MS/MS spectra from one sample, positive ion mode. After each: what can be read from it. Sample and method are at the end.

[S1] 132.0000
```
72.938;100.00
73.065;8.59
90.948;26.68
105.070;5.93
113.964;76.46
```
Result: No formula scored well. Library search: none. Observed at 11 s.

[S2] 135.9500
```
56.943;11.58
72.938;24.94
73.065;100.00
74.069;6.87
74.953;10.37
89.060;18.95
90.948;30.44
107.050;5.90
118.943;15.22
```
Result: No formula scored well. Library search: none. Observed at 29 s.

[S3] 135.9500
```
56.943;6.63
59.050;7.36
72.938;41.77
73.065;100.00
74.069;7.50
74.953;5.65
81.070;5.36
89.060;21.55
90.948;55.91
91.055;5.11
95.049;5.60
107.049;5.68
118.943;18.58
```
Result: No formula scored well. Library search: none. Observed at 52 s.

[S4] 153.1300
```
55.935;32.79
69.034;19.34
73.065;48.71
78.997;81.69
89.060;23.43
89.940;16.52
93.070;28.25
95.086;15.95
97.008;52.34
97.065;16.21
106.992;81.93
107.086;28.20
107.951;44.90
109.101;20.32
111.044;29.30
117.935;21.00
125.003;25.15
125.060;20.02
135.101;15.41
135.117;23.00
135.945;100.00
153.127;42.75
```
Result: No formula scored well. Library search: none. Observed at 52 s.

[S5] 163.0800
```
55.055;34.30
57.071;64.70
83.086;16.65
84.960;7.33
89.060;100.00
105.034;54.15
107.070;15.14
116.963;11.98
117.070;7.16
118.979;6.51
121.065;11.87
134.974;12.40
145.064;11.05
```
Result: Fragments with one fitting formula: 89.060 C4H9O2+, 83.086 C6H11+, 57.071 C4H9+, 55.055 C4H7+. Often a marker: 89.060 (polyethylene glycol unit); isomers are possible. No formula scored well. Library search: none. Observed at 62 s.

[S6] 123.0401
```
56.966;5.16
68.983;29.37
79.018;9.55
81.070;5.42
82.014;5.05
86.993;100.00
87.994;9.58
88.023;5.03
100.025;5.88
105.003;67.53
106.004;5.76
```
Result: No formula scored well. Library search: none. Observed at 66 s.

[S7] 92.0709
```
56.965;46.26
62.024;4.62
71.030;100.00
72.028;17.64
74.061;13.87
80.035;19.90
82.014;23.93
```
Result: Precursor loses H2O to 74.061. Fragments with one fitting formula: 74.061 C3H8NO+. No formula scored well. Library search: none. Observed at 78 s.

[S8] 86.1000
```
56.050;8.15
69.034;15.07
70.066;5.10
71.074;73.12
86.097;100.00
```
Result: No formula scored well. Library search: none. Observed at 79 s.

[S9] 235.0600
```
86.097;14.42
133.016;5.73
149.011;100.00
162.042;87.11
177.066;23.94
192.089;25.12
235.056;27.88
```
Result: Probably not a sample metabolite as such: calcium adduct ion, CaC6H15N2O5+. Estimated probability 0.68. Observed at 80 s.

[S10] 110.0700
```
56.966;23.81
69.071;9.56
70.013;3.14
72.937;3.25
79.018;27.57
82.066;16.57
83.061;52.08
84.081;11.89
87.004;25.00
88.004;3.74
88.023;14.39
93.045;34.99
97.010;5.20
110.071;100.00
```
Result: Precursor loses NH3 to 93.045. Fragments with one fitting formula: 93.045 C5H5N2+, 83.061 C4H7N2+, 82.066 C5H8N+. No formula scored well. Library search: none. Observed at 80 s.

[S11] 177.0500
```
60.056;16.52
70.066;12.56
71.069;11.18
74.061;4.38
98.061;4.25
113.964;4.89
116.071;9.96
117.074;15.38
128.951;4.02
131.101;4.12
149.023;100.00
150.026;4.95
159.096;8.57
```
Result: No formula scored well. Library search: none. Observed at 80 s.

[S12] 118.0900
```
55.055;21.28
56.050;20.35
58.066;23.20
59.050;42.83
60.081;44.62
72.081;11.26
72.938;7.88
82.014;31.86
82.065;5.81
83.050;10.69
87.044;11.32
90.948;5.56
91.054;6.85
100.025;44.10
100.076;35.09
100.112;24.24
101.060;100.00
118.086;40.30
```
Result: No formula scored well. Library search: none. Observed at 82 s.

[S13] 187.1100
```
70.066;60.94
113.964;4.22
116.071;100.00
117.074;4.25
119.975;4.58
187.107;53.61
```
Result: Best ion formula, uncertain: C8H15N2O3+. Class: Carboxylic acids and derivatives. Estimated probability 0.54. Observed at 83 s.
Peaks: 70.066 = C4H8N+ | 116.071 = C5H10NO2+ | 187.107 = precursor
Candidates for C8H14N2O3 [M+H]+, with the chance of each: 15% Alanyl-proline, CC(N)C(=O)N1CCCC1C(=O)O | 85% not listed

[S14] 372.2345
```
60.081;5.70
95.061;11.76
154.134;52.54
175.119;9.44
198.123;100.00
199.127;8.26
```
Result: Best ion formula, uncertain: C17H35NNaO6+. Another ion of the same compound would help confirm this. Estimated probability 0.71. Observed at 85 s.
Peaks: 60.081 = C3H10N+

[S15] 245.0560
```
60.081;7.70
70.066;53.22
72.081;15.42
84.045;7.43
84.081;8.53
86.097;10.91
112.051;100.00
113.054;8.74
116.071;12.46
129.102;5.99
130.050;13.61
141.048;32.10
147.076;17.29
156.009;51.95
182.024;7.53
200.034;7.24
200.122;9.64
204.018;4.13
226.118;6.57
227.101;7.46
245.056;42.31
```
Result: Likely Cystathionine, NC(CCSCC(N)C(=O)O)C(=O)O (C7H14N2O4S, [M+Na]+). Class: Carboxylic acids and derivatives. Another ion of the same compound would help confirm this. Estimated probability 0.79. Observed at 86 s.
Peaks: 60.081 = C3H10N+ | 70.066 = C4H8N+ | 72.081 = C4H10N+ | 84.045 = C4H6NO+ | 84.081 = C5H10N+ | 86.097 = C5H12N+ | 116.071 = C5H10NO2+ | 129.102 = C6H13N2O+ | 130.050 = C5H8NO3+ | 141.048 = C6H9N2S+ | 147.076 = C5H11N2O3+ | 156.009 = C4H7NNaO2S+ | 245.056 = precursor

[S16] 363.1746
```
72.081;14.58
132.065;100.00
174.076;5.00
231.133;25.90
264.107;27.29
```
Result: Precursor loses C5H8O4 to 231.133. Candidate ion formulas, none certain: C15H27N2O8+ (83% of fragment height). If right, neutral C15H26N2O8, [M+H]+. If C15H27N2O8+: fragment formulas: 264.107 C10H18NO7+, 231.133 C10H19N2O4+, 174.076 C7H12NO4+, 132.065 C5H10NO3+, 72.081 C4H10N+. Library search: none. Observed at 86 s.

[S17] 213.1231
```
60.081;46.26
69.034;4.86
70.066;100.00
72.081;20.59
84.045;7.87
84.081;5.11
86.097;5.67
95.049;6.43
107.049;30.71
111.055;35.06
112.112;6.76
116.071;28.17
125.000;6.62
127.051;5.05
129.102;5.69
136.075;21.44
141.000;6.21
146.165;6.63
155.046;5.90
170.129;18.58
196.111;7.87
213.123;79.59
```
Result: Ion C10H17N2O3+, likely [M+H]+ of C10H16N2O3; structure open. Class: Carboxylic acids and derivatives. Estimated probability 0.79. Observed at 88 s.
Peaks: 60.081 = C3H10N+ | 69.034 = C4H5O+ | 70.066 = C4H8N+ | 72.081 = C4H10N+ | 84.045 = C4H6NO+ | 84.081 = C5H10N+ | 86.097 = C5H12N+ | 95.049 = C6H7O+ | 107.049 = C7H7O+ | 111.055 = C5H7N2O+ | 112.112 = C7H14N+ | 116.071 = C5H10NO2+ | 127.051 = C5H7N2O2+ | 129.102 = C6H13N2O+ | 136.075 = C8H10NO+ | 155.046 = C6H7N2O3+ | 213.123 = precursor

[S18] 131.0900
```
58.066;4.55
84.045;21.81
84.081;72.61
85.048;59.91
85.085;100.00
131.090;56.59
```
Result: Best ion formula, uncertain: C6H12NO2+. The selected precursor is its M+1 isotope peak. Observed at 93 s.

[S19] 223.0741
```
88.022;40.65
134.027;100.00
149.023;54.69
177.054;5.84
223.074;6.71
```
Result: Likely Cystathionine, NC(CCSCC(N)C(=O)O)C(=O)O (C7H14N2O4S, [M+H]+). Class: Carboxylic acids and derivatives. Estimated probability 0.90. Observed at 93 s.
Peaks: 88.022 = C3H6NS+ | 134.027 = C4H8NO2S+ | 223.074 = precursor
Candidates for C7H14N2O4S [M+H]+, with the chance of each: 90% Cystathionine, NC(CCSCC(N)C(=O)O)C(=O)O | 10% not listed

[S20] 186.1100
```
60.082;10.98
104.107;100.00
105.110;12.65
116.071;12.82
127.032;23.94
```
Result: Fragments with one fitting formula: 116.071 C5H10NO2+, 104.107 C5H14NO+, 60.082 C3H10N+. Often a marker: 104.107 (choline); isomers are possible. No formula scored well. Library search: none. Observed at 96 s.

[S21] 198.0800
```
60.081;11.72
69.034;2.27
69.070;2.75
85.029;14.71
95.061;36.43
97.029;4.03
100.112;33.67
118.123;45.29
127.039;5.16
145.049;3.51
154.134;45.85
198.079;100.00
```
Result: Fragments with one fitting formula: 118.123 C6H16NO+, 100.112 C6H14N+, 95.061 C5H7N2+, 69.070 C5H9+, 60.081 C3H10N+. No formula scored well. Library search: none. Observed at 96 s.

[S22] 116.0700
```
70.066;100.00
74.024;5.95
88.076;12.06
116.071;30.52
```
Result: Likely Proline, O=C(O)C1CCCN1 (C5H9NO2, [M+H]+). Class: Carboxylic acids and derivatives. Estimated probability 0.78. Observed at 97 s.
Peaks: 70.066 = C4H8N+ pyrrolinium (proline/pyrrolidine immonium) | 74.024 = C2H4NO2+ | 88.076 = C4H10NO+ | 116.071 = precursor
Candidates for C5H9NO2 [M+H]+, with the chance of each: 78% Proline, O=C(O)C1CCCN1 | 22% not listed

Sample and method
The study covers: Bacteria, Fungi
Mass spectrometer: Q Exactive Plus
Setting: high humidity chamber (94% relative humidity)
Material: building material coupon swab
Dataset: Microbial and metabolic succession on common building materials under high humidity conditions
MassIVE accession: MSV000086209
